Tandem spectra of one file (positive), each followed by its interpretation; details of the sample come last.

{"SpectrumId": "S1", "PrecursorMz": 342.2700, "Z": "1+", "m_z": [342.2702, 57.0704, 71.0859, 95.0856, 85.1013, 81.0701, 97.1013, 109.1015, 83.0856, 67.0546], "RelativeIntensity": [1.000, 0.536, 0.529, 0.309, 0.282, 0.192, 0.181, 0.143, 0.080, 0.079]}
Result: Small ions: 109.1015 C8H13+, 97.1013 C7H13+, 95.0856 C7H11+, 85.1013 C6H13+, 83.0856 C6H11+, 81.0701 C6H9+, 71.0859 C5H11+, 67.0546 C5H7+, 57.0704 C4H9+. No formula scored well. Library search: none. Eluted at 422 s.

{"SpectrumId": "S2", "PrecursorMz": 510.3917, "Z": "1+", "m_z": [104.1071, 184.0735, 86.0966, 510.3918, 125.0000, 88.0395, 60.0813, 339.2893, 155.0106, 105.1106], "RelativeIntensity": [1.000, 0.145, 0.130, 0.113, 0.073, 0.065, 0.043, 0.040, 0.027, 0.026], "assignment": ["C5H14NO+", "C5H15NO4P+", "C5H12N+", "precursor", "C2H6O4P+", "C3H6NO2+", "C3H10N+", "", "", ""]}
Result: Likely formula C26H56NO6P ([M+H]+, ion C26H57NO6P+). Class: Glycerophospholipids. Confidence 0.90. Eluted at 423 s.

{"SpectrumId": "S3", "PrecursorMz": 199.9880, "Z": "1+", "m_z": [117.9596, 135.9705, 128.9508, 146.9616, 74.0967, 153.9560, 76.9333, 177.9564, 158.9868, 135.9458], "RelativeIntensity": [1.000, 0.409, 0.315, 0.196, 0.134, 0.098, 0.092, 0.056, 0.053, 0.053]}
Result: Likely inorganic or metal-containing ion. Confidence 0.80. Eluted at 423 s.

{"SpectrumId": "S4", "PrecursorMz": 194.1176, "Z": "1+", "m_z": [194.1177, 135.0442, 58.0657, 111.9685, 148.9771, 112.9668, 129.9788, 130.9662, 130.9773, 107.0492], "RelativeIntensity": [1.000, 0.623, 0.189, 0.129, 0.096, 0.081, 0.059, 0.051, 0.033, 0.018], "assignment": ["precursor", "C8H7O2+ (C3H9N lost)", "C3H8N+", "", "", "", "", "", "", ""]}
Result: Likely formula C11H16NO2 ([M]+, ion C11H16NO2+). Confidence 0.74. Eluted at 424 s.
Ranked candidates for C11H16NO2 [M]+: (4-carboxyphenyl)methyl-trimethylazanium, C[N+](C)(C)Cc1ccc(C(=O)O)cc1 0.51; something else 0.49

{"SpectrumId": "S5", "PrecursorMz": 313.2733, "Z": "1+", "m_z": [313.2735, 57.0705, 71.0858, 227.9361, 85.1014, 95.0857, 83.0858, 308.8997, 67.0547, 109.1016], "RelativeIntensity": [1.000, 0.568, 0.398, 0.275, 0.234, 0.149, 0.121, 0.115, 0.087, 0.086], "assignment": ["precursor", "C4H9+", "C5H11+", "", "C6H13+", "C7H11+", "C6H11+", "", "C5H7+", "C8H13+"]}
Result: Probably MG 16:0, C19H38O4, as [M+H-H2O]+. Confidence 0.79. Eluted at 424 s.

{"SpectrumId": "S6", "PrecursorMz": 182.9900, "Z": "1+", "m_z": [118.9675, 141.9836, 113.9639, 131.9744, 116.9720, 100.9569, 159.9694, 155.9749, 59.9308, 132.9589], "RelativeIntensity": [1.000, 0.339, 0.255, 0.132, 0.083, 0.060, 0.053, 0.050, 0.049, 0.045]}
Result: Likely inorganic or metal-containing ion. Confidence 0.80. Eluted at 425 s.

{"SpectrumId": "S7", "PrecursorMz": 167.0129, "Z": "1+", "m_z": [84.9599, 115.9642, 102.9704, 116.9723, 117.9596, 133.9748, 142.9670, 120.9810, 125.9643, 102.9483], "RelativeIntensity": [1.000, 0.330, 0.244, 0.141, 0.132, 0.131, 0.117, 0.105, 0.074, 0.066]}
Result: Likely inorganic or metal-containing ion. Confidence 0.80. Eluted at 425 s.

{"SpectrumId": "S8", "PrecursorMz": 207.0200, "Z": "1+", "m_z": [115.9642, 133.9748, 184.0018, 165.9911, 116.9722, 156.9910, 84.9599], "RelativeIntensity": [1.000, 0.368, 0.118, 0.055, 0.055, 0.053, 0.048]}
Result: Likely inorganic or metal-containing ion. This scan alone may not settle the call. Confidence 0.78. Eluted at 427 s.

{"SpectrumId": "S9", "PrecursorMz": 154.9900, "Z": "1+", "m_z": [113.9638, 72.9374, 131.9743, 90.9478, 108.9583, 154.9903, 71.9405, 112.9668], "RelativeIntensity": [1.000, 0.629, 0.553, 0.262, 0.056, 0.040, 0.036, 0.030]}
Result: Likely inorganic or metal-containing ion. Confidence 0.80. Eluted at 427 s.

{"SpectrumId": "S10", "PrecursorMz": 495.3085, "Z": "1+", "m_z": [155.0106, 98.9843, 173.0212, 184.0736, 229.0472, 95.0856, 104.1071, 81.0701, 109.1012, 67.0547], "RelativeIntensity": [1.000, 0.606, 0.204, 0.137, 0.117, 0.114, 0.106, 0.084, 0.060, 0.055], "assignment": ["C3H8O5P+", "H4O4P+", "C3H10O6P+", "C9H12O4+•", "C6H14O7P+", "C7H11+", "", "C6H9+", "C8H13+", "C5H7+"]}
Result: Likely formula C24H47O8P ([M+H]+, ion C24H48O8P+). Confidence 0.99. Eluted at 428 s.

{"SpectrumId": "S11", "PrecursorMz": 492.3453, "Z": "1+", "m_z": [155.0108, 320.3312, 338.3422, 339.2906, 281.0791, 83.0858, 492.3459, 69.0703, 474.3326, 97.1013], "RelativeIntensity": [1.000, 0.967, 0.543, 0.390, 0.362, 0.295, 0.288, 0.270, 0.243, 0.232], "assignment": ["C3H8O5P+", "C22H42N+", "C22H44NO+", "C21H39O3+", "", "C6H11+", "precursor", "C5H9+", "", "C7H13+"]}
Result: Tentatively the lipid LPE O-20:2 (C25H50NO6P, [M+H]+). Confidence 0.53. Eluted at 430 s.

{"SpectrumId": "S12", "PrecursorMz": 263.2370, "Z": "1+", "m_z": [263.2369, 81.0700, 95.0856, 245.2269, 109.1012, 67.0547, 71.0858, 133.1013, 121.1015, 57.0704], "RelativeIntensity": [1.000, 0.598, 0.560, 0.512, 0.309, 0.275, 0.256, 0.251, 0.230, 0.145], "assignment": ["precursor", "C6H9+", "C7H11+", "C18H29+ (H2O lost)", "C8H13+", "C5H7+", "C5H11+", "C10H13+", "C9H13+", "C4H9+"]}
Result: Ion formula C18H31O+; adduct and structure open. Confidence 1.00. Eluted at 431 s.

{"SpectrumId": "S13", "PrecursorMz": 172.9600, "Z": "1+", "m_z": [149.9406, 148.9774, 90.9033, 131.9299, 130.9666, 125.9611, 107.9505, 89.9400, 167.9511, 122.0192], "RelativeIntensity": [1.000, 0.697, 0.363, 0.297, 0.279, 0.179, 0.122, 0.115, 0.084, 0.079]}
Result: Likely inorganic or metal-containing ion. Confidence 0.80. Eluted at 432 s.

{"SpectrumId": "S14", "PrecursorMz": 491.2753, "Z": "1+", "m_z": [155.0107, 281.0786, 145.0859, 339.2912, 97.1014, 98.9842, 83.0860, 69.0703, 57.0340, 136.9999], "RelativeIntensity": [1.000, 0.411, 0.275, 0.270, 0.239, 0.226, 0.215, 0.213, 0.181, 0.172], "assignment": ["", "C10H18O7P+", "C7H13O3+", "C21H39O3+", "C7H13+", "", "C6H11+", "C5H9+", "C3H5O+", ""]}
Result: Tentatively the lipid LPG O-16:1 (C22H45O8P, [M+Na]+). Another ion of the same compound would help confirm this. Confidence 0.62. Eluted at 433 s.

{"SpectrumId": "S15", "PrecursorMz": 746.5660, "Z": "1+", "m_z": [89.0597, 133.0859, 177.1124, 87.0442, 485.4338, 246.9068, 202.7594, 61.9134], "RelativeIntensity": [1.000, 0.644, 0.183, 0.093, 0.056, 0.054, 0.046, 0.039], "assignment": ["C4H9O2+", "C6H13O3+", "C8H17O4+", "C4H7O2+", "", "", "", ""]}
Result: Likely formula C37H76O13 ([M+NH4]+, ion C37H80NO13+). Class: Organooxygen compounds. Confidence 0.88. Eluted at 434 s.
Ranked candidates for C37H76O13 [M+NH4]+: CCCCCCCCCCCCCOCCOCCOCCOCCOCCOCCOCCOCCOCCOCCOCCOCCO 0.46; CC(C)CCCCCCCCCCOCCOCCOCCOCCOCCOCCOCCOCCOCCOCCOCCOCCO 0.04; something else 0.50

{"SpectrumId": "S16", "PrecursorMz": 702.5375, "Z": "1+", "m_z": [89.0598, 133.0861, 177.1126, 87.0443, 59.0498, 86.0968, 131.0706, 658.9498, 277.1519, 117.0913], "RelativeIntensity": [1.000, 0.606, 0.162, 0.126, 0.096, 0.028, 0.028, 0.023, 0.022, 0.021], "assignment": ["C4H9O2+", "C6H13O3+", "C8H17O4+", "C4H7O2+", "C3H7O+", "", "", "", "", ""]}
Result: Best ion formula, uncertain: C35H76NO12+. Confidence 0.58. Eluted at 435 s.
Ranked candidates for C35H72O12 [M+NH4]+: CCCCCCCCCCCCCOCCOCCOCCOCCOCCOCCOCCOCCOCCOCCOCCO 0.41; something else 0.59

{"SpectrumId": "S17", "PrecursorMz": 336.3263, "Z": "1+", "m_z": [81.0701, 95.0857, 319.2993, 69.0703, 83.0857, 97.1013, 109.1014, 67.0546, 336.3257, 301.2901], "RelativeIntensity": [1.000, 0.928, 0.833, 0.810, 0.636, 0.615, 0.574, 0.554, 0.549, 0.436], "assignment": ["C6H9+", "C7H11+", "C22H39O+ (NH3 lost)", "C5H9+", "C6H11+", "C7H13+", "C8H13+", "C5H7+", "precursor", "C22H37+ (H2O + NH3 lost)"]}
Result: Tentatively the lipid FA 22:2 amide (C22H41NO, [M+H]+). Confidence 0.92. Eluted at 435 s.

{"SpectrumId": "S18", "PrecursorMz": 526.3145, "Z": "1+", "m_z": [341.3058, 88.0395, 89.0599, 155.0107, 106.0500, 133.0862, 57.0705, 71.0860, 327.2017, 98.9842], "RelativeIntensity": [1.000, 0.693, 0.569, 0.418, 0.413, 0.378, 0.176, 0.176, 0.149, 0.137], "assignment": ["C21H41O3+", "C3H6NO2+", "C4H9O2+", "C3H8O5P+", "C3H8NO3+", "C6H13O3+", "C4H9+", "C5H11+", "", "H4O4P+"]}
Result: Tentatively the lipid LPS 18:0 (C24H48NO9P, [M+H]+). Confidence 0.90. Eluted at 439 s.

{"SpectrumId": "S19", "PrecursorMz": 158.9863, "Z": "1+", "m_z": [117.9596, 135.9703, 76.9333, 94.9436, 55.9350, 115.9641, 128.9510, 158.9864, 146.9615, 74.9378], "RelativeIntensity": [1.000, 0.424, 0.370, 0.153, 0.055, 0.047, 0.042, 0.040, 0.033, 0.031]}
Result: Likely inorganic or metal-containing ion. Confidence 0.80. Eluted at 442 s.

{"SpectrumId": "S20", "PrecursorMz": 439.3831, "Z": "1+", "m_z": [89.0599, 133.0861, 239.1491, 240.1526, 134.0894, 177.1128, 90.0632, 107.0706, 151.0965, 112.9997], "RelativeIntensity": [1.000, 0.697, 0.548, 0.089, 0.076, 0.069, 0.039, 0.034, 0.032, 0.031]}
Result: [M+NH4]+ of C23H48O6; a weak lead is CCCCCCCC(CCCCC)OCCOCCOCCOCCOCCO or something close to it. What was isolated is the M+1 isotope of that ion. Confidence 0.50. Eluted at 444 s.

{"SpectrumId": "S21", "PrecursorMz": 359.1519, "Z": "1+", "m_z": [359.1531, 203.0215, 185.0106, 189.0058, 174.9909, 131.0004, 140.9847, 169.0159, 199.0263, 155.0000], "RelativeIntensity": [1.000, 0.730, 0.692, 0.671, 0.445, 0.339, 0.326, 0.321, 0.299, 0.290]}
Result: Likely metal adduct ion. Confidence 0.81. Eluted at 446 s.

{"SpectrumId": "S22", "PrecursorMz": 508.3035, "Z": "1+", "m_z": [88.0395, 104.1069, 155.0108, 86.0964, 459.6824, 351.1572, 170.8898, 275.1306, 81.0699, 335.9888], "RelativeIntensity": [1.000, 0.439, 0.403, 0.082, 0.068, 0.066, 0.065, 0.063, 0.060, 0.058], "assignment": ["C3H6NO2+", "C5H14NO+", "C3H8O5P+", "C5H12N+", "", "C15H28O7P+", "", "", "C6H9+", ""]}
Result: Best ion formula, uncertain: C24H47NO8P+. Confidence 0.81. Eluted at 447 s.

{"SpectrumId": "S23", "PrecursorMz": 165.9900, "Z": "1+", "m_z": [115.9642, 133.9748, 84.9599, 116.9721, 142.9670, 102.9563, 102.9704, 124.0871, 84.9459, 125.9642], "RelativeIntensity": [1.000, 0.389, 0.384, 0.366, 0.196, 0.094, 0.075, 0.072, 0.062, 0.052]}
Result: Likely inorganic or metal-containing ion. Confidence 0.80. Eluted at 448 s.

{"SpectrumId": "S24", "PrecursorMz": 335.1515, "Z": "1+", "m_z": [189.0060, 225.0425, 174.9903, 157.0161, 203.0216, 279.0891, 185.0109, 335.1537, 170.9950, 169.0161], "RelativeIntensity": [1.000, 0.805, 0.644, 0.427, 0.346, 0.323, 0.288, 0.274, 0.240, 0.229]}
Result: Probably not a sample metabolite as such: nickel adduct ion, NiC16H27N3O+. Confidence 0.84. Eluted at 449 s.

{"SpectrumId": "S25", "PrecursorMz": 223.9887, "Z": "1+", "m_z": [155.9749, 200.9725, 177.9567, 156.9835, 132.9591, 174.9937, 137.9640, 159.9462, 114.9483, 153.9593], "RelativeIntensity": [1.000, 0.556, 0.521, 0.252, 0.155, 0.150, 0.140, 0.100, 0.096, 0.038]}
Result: Likely inorganic or metal-containing ion. Confidence 0.80. Eluted at 451 s.

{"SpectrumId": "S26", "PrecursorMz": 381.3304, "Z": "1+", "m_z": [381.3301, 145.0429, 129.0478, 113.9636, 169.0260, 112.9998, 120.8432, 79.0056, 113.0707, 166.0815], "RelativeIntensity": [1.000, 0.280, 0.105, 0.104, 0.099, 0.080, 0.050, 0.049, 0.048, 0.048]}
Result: Small ions: 113.0707 C5H9N2O+. No formula scored well. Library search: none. Eluted at 453 s.

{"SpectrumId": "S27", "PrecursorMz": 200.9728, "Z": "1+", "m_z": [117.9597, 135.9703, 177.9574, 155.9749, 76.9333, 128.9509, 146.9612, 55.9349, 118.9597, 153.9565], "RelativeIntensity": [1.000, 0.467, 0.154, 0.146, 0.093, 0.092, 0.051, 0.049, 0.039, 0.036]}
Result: Likely inorganic or metal-containing ion. Confidence 0.80. Eluted at 454 s.

{"SpectrumId": "S28", "PrecursorMz": 194.1178, "Z": "1+", "m_z": [194.1178, 135.0443, 58.0656, 111.9684, 112.9668, 148.9775, 129.9792, 130.9772, 130.9664, 107.0492], "RelativeIntensity": [1.000, 0.651, 0.188, 0.124, 0.099, 0.065, 0.061, 0.054, 0.039, 0.037], "assignment": ["precursor", "C8H7O2+ (C3H9N lost)", "C3H8N+", "", "", "", "", "", "", "C7H7O+ (C4H9NO lost)"]}
Result: Likely formula C11H16NO2 ([M]+, ion C11H16NO2+). Confidence 0.74. Eluted at 454 s.
Ranked candidates for C11H16NO2 [M]+: (4-carboxyphenyl)methyl-trimethylazanium, C[N+](C)(C)Cc1ccc(C(=O)O)cc1 0.51; something else 0.49

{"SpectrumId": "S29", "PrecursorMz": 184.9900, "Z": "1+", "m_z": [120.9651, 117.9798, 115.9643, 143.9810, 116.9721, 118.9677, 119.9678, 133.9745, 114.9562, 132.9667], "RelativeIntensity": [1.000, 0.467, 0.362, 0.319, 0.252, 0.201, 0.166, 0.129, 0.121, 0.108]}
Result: Likely inorganic or metal-containing ion. Confidence 0.80. Eluted at 455 s.

{"SpectrumId": "S30", "PrecursorMz": 716.5534, "Z": "1+", "m_z": [89.0598, 133.0859, 177.1122, 87.0438, 316.7554, 712.4376, 705.1984, 233.8877, 223.9129, 134.1155], "RelativeIntensity": [1.000, 0.643, 0.218, 0.091, 0.061, 0.061, 0.060, 0.056, 0.052, 0.049], "assignment": ["C4H9O2+", "C6H13O3+", "C8H17O4+", "C4H7O2+", "", "", "", "", "", ""]}
Result: Likely formula C36H74O12 ([M+NH4]+, ion C36H78NO12+). Confidence 0.74. Eluted at 457 s.
Ranked candidates for C36H74O12 [M+NH4]+: CCCCCCCCCCCCCCOCCOCCOCCOCCOCCOCCOCCOCCOCCOCCOCCO 0.46; something else 0.54

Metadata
Organism or sample type: Mus musculus
MS platform: Q Exactive
Extract: methanol-water (1:1)
Method: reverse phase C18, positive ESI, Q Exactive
Dataset: ABX 3D Mouse Plates 1-16
